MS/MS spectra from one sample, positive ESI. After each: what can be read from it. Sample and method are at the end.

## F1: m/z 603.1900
129.054 | 5 (C6H9O3+) / 163.040 | 7 / 251.138 | 11 / 313.089 | 100 (C12H18NaO8+) / 314.097 | 10 / 315.098 | 5 / 357.172 | 4 / 381.068 | 5 (C13H17O13+)
385.077 | 6 (C16H17O11+)
Interpretation: Best ion formula, uncertain: C24H36NaO16+. Class: Carboxylic acids and derivatives. Eluted at 42 s.

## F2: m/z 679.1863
123.118 | 7 (C9H15+) / 127.039 | 8 (C6H7O3+) / 145.030 | 5 / 145.049 | 6 (C6H9O4+) / 163.039 | 100 (C9H7O3+) / 164.043 | 13 / 189.127 | 5 (C13H17O+) / 204.104 | 6
207.137 | 11 (C13H19O2+) / 231.050 | 7 (C9H11O7+)
Interpretation: Best ion formula, uncertain: C31H35O17+. Eluted at 214 s.

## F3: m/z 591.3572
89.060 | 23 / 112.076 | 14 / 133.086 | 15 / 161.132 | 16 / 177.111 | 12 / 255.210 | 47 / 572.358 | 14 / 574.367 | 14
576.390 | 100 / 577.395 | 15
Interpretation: Best ion formula, uncertain: C26H55O14+. Much of the strong signal is not assigned to this ion. Eluted at 232 s.

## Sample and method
Source given for the study: food metagenome
Acquired on: maXis
Method: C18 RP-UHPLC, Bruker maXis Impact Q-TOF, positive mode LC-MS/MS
Extract: ethanol
Material: food and beverage
Dataset: Global Foodomics dataset 3500
Tags: food
